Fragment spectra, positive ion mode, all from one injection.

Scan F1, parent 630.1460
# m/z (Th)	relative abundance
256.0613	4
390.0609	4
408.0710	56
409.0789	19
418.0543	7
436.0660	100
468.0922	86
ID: Precursor loses C6H10O5 to 468.0922. Formula candidates: C29H28NO15+ (96% of fragment height). If right, neutral C29H24O15, [M+NH4]+. If C29H28NO15+: assigned ions: 468.0922 C23H18NO10+, 436.0660 C22H14NO9+, 409.0789 C18H17O11+, 408.0710 C21H14NO8+, 256.0613 C14H10NO4+. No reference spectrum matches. Eluted at 1.9 min.

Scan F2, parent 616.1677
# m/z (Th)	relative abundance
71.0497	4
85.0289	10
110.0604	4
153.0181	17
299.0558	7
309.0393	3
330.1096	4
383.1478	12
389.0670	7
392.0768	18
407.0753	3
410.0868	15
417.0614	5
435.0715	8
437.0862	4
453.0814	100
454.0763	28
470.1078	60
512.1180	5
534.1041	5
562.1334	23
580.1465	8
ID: Best ion formula, uncertain: C29H30NO14+. Eluted at 1.9 min.
Annotated peaks: m/z 85.0289 C4H5O2+; m/z 153.0181 C7H5O4+; m/z 299.0558 C16H11O6+; m/z 383.1478 C22H23O6+; m/z 389.0670 C22H13O7+; m/z 392.0768 C21H14NO7+; m/z 410.0868 C21H16NO8+; m/z 435.0715 C23H15O9+; m/z 437.0862 C23H17O9+; m/z 453.0814 C23H17O10+; m/z 454.0763 C22H16NO10+; m/z 470.1078 C23H20NO10+; m/z 512.1180 C25H22NO11+; m/z 534.1041 C27H20NO11+ (loss of C2H10O3); m/z 562.1334 C29H24NO11+ (loss of 3 H2O); m/z 580.1465 C29H26NO12+ (loss of 2 H2O)

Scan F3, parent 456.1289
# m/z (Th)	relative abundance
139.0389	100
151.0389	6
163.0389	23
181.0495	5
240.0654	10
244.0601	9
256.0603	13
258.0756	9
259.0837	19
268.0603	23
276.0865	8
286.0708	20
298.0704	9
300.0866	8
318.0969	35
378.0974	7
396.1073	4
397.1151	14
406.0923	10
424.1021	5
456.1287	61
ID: Best ion formula, uncertain: C23H22NO9+. Eluted at 2.0 min.
Annotated peaks: m/z 139.0389 C7H7O3+; m/z 151.0389 C8H7O3+; m/z 163.0389 C9H7O3+; m/z 181.0495 C9H9O4+; m/z 240.0654 C14H10NO3+; m/z 244.0601 C13H10NO4+; m/z 256.0603 C14H10NO4+; m/z 258.0756 C14H12NO4+; m/z 259.0837 C14H13NO4+•; m/z 268.0603 C15H10NO4+; m/z 276.0865 C14H14NO5+; m/z 286.0708 C15H12NO5+; m/z 298.0704 C16H12NO5+; m/z 300.0866 C16H14NO5+; m/z 318.0969 C16H16NO6+; m/z 378.0974 C21H16NO6+ (loss of C2H6O3); m/z 397.1151 C21H19NO7+•; m/z 406.0923 C22H16NO7+ (loss of CH6O2); m/z 424.1021 C22H18NO8+ (loss of CH4O); m/z 456.1287 C23H22NO9+ precursor

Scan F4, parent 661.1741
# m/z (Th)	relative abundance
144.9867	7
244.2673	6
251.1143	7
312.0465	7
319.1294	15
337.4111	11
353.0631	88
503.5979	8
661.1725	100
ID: Best ion formula, uncertain: C29H34NaO16+. Eluted at 2.0 min.
Annotated peaks: m/z 251.1143 C10H19O7+; m/z 319.1294 C19H20NaO3+; m/z 353.0631 C17H14NaO7+; m/z 661.1725 C29H34NaO16+ precursor
Ranked candidates for C29H34O16 [M+Na]+: tricin 7-O-neohesperidoside, COc1cc(-c2cc(=O)c3c(O)cc(OC4OC(CO)C(O)C(O)C4OC4OC(C)C(O)C(O)C4O)cc3o2)cc(OC)c1O 17%; COc1cc(-c2cc(=O)c3c(O)cc(OC4OC(CO)C(OC5OC(C)C(O)C(O)C5O)C(O)C4O)cc3o2)cc(OC)c1O 6%; Tricin 7-rutinoside, COc1cc(-c2cc(=O)c3c(O)cc(OC4OC(COC5OC(C)C(O)C(O)C5O)C(O)C(O)C4O)cc3o2)cc(OC)c1O 5%; COc1c(O)ccc(-c2cc(=O)c3c(O)cc(OC4OC(CO)C(O)C(O)C4OC4OC(C)C(O)C(O)C4O)cc3o2)c1OC 3%; COc1cc(-c2cc(=O)c3c(O)cc(OC4OC(C(O)C5OC(C)C(O)C(O)C5O)C(O)C(O)C4O)cc3o2)cc(OC)c1O 3%; other 66%

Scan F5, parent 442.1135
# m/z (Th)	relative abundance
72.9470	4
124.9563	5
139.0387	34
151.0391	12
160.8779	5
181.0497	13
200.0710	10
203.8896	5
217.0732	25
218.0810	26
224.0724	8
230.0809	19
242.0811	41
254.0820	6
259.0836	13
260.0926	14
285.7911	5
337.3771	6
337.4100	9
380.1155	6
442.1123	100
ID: Probably not a sample metabolite as such: calcium adduct ion, CaC16H24N3O9+. Eluted at 2.0 min.

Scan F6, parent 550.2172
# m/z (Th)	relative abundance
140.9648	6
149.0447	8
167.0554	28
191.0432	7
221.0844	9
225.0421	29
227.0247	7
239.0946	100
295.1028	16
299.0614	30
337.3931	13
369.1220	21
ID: Likely siloxane background ion. Eluted at 2.3 min.

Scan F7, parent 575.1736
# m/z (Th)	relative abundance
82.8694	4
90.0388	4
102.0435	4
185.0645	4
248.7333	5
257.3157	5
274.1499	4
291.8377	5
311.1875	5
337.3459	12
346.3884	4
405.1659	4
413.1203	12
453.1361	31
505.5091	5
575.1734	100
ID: Best ion formula, uncertain: C26H32NaO13+. Eluted at 2.5 min.
Annotated peaks: m/z 311.1875 C17H27O5+; m/z 405.1659 C23H26NaO5+; m/z 413.1203 C20H22NaO8+; m/z 453.1361 C19H26NaO11+; m/z 575.1734 C26H32NaO13+ precursor

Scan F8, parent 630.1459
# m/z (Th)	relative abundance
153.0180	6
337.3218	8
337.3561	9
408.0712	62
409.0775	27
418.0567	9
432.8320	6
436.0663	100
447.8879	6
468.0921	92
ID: Precursor loses C6H10O5 to 468.0921. Formula candidates: C29H28NO15+ (78% of fragment height). If right, neutral C29H24O15, [M+NH4]+. If C29H28NO15+: fragment formulas: 468.0921 C23H18NO10+, 436.0663 C22H14NO9+, 418.0567 C22H12NO8+, 408.0712 C21H14NO8+, 153.0180 C7H5O4+. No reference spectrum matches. Eluted at 3.2 min.

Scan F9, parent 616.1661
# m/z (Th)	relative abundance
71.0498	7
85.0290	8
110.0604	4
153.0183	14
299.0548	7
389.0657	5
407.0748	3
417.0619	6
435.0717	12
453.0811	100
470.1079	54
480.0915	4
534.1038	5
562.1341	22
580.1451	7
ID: Best ion formula, uncertain: C29H30NO14+. Eluted at 3.4 min.
Annotated peaks: m/z 71.0498 C4H7O+; m/z 85.0290 C4H5O2+; m/z 110.0604 C6H8NO+; m/z 153.0183 C7H5O4+; m/z 299.0548 C16H11O6+; m/z 389.0657 C22H13O7+; m/z 435.0717 C23H15O9+; m/z 453.0811 C23H17O10+; m/z 470.1079 C23H20NO10+; m/z 534.1038 C27H20NO11+ (loss of C2H10O3); m/z 562.1341 C29H24NO11+ (loss of 3 H2O); m/z 580.1451 C29H26NO12+ (loss of 2 H2O)

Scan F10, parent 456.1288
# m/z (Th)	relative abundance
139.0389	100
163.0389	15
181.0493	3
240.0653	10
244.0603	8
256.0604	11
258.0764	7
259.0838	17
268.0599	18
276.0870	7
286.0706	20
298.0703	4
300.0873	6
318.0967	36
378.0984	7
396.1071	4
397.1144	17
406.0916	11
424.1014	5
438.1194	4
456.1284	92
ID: Best ion formula, uncertain: C23H22NO9+. Eluted at 3.7 min.
Annotated peaks: m/z 139.0389 C7H7O3+; m/z 163.0389 C9H7O3+; m/z 240.0653 C14H10NO3+; m/z 244.0603 C13H10NO4+; m/z 256.0604 C14H10NO4+; m/z 258.0764 C14H12NO4+; m/z 259.0838 C14H13NO4+•; m/z 268.0599 C15H10NO4+; m/z 276.0870 C14H14NO5+; m/z 286.0706 C15H12NO5+; m/z 298.0703 C16H12NO5+; m/z 300.0873 C16H14NO5+; m/z 318.0967 C16H16NO6+; m/z 378.0984 C21H16NO6+ (loss of C2H6O3); m/z 396.1071 C21H18NO7+ (loss of C2H4O2); m/z 397.1144 C21H19NO7+•; m/z 406.0916 C22H16NO7+ (loss of CH6O2); m/z 424.1014 C22H18NO8+ (loss of CH4O); m/z 456.1284 C23H22NO9+ precursor

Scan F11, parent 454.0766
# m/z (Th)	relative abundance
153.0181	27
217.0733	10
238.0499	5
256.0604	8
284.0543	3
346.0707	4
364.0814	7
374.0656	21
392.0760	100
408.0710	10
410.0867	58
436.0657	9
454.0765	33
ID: Likely formula C22H15NO10 ([M+H]+, ion C22H16NO10+). Eluted at 3.8 min.
Annotated peaks: m/z 153.0181 C7H5O4+; m/z 217.0733 C12H11NO3+•; m/z 238.0499 C14H8NO3+; m/z 256.0604 C14H10NO4+; m/z 364.0814 C20H14NO6+ (loss of C2H2O4); m/z 374.0656 C21H12NO6+ (loss of CH4O4); m/z 392.0760 C21H14NO7+ (loss of CH2O3); m/z 408.0710 C21H14NO8+ (loss of CH2O2); m/z 410.0867 C21H16NO8+ (loss of CO2); m/z 436.0657 C22H14NO9+ (loss of H2O); m/z 454.0765 C22H16NO10+ precursor

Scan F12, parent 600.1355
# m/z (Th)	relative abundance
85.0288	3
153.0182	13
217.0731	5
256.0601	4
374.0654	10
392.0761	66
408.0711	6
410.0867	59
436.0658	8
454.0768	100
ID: Likely formula C28H25NO14 ([M+H]+, ion C28H26NO14+). Eluted at 3.8 min.
Annotated peaks: m/z 153.0182 C7H5O4+; m/z 374.0654 C21H12NO6+; m/z 392.0761 C21H14NO7+; m/z 408.0711 C21H14NO8+; m/z 410.0867 C21H16NO8+; m/z 436.0658 C22H14NO9+; m/z 454.0768 C22H16NO10+

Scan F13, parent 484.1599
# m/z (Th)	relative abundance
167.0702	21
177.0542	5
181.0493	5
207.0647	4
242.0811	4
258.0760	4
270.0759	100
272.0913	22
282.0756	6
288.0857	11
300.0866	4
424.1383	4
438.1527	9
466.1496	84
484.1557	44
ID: Likely formula C25H25NO9 ([M+H]+, ion C25H26NO9+). Eluted at 3.9 min.
Annotated peaks: m/z 167.0702 C9H11O3+; m/z 177.0542 C10H9O3+; m/z 181.0493 C9H9O4+; m/z 207.0647 C11H11O4+; m/z 258.0760 C14H12NO4+; m/z 270.0759 C15H12NO4+; m/z 272.0913 C15H14NO4+; m/z 282.0756 C16H12NO4+; m/z 288.0857 C15H14NO5+; m/z 438.1527 C24H24NO7+ (loss of CH2O2); m/z 466.1496 C25H24NO8+ (loss of H2O); m/z 484.1557 C25H26NO9+ precursor

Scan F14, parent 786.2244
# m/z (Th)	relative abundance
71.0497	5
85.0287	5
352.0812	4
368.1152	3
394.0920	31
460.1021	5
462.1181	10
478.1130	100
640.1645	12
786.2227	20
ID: Precursor loses C6H10O4 to 640.1645, C12H20O10 to 462.1181. No confident formula. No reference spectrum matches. Eluted at 4.0 min.

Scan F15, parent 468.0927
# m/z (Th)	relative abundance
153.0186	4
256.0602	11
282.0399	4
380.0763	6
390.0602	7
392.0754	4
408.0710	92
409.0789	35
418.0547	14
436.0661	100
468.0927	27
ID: Precursor loses CH4O to 436.0661, C2H4O2 to 408.0710. Formula candidates: C23H18NO10+ (88% of fragment height). If C23H18NO10+: main product ions: 436.0661 C22H14NO9+, 418.0547 C22H12NO8+, 408.0710 C21H14NO8+, 392.0754 C21H14NO7+, 390.0602 C21H12NO7+, 380.0763 C20H14NO7+, 256.0602 C14H10NO4+. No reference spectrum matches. Eluted at 4.0 min.

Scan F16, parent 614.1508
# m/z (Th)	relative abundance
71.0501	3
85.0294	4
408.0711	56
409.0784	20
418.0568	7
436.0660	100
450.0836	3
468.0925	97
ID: Precursor loses C6H10O4 to 468.0925. Formula candidates: C29H28NO14+ (94% of fragment height). If C29H28NO14+: assigned ions: 468.0925 C23H18NO10+, 436.0660 C22H14NO9+, 418.0568 C22H12NO8+, 409.0784 C18H17O11+, 408.0711 C21H14NO8+. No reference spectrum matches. Eluted at 4.1 min.

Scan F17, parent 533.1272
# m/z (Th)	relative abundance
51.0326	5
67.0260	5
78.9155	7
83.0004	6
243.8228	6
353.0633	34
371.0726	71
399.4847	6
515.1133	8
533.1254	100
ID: Best ion formula, uncertain: C23H26NaO13+. A better scan would help confirm this. Eluted at 4.2 min.
Annotated peaks: m/z 353.0633 C17H14NaO7+; m/z 371.0726 C17H16NaO8+; m/z 533.1254 C23H26NaO13+ precursor

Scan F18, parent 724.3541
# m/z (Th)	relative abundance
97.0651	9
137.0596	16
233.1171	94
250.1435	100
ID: Small ions: 97.0651 C6H9O+. Formula candidates: C36H54NO14+ (100% of fragment height). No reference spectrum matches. Eluted at 4.2 min.

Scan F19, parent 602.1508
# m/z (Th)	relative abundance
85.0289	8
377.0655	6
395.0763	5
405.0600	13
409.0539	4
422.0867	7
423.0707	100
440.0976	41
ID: Best ion formula, uncertain: C28H28NO14+. Eluted at 4.3 min.
Annotated peaks: m/z 85.0289 C4H5O2+; m/z 377.0655 C21H13O7+; m/z 395.0763 C21H15O8+; m/z 405.0600 C22H13O8+; m/z 422.0867 C22H16NO8+; m/z 423.0707 C22H15O9+; m/z 440.0976 C22H18NO9+

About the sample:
Sample origin: Calathea
Acquired on: Orbitrap Fusion
This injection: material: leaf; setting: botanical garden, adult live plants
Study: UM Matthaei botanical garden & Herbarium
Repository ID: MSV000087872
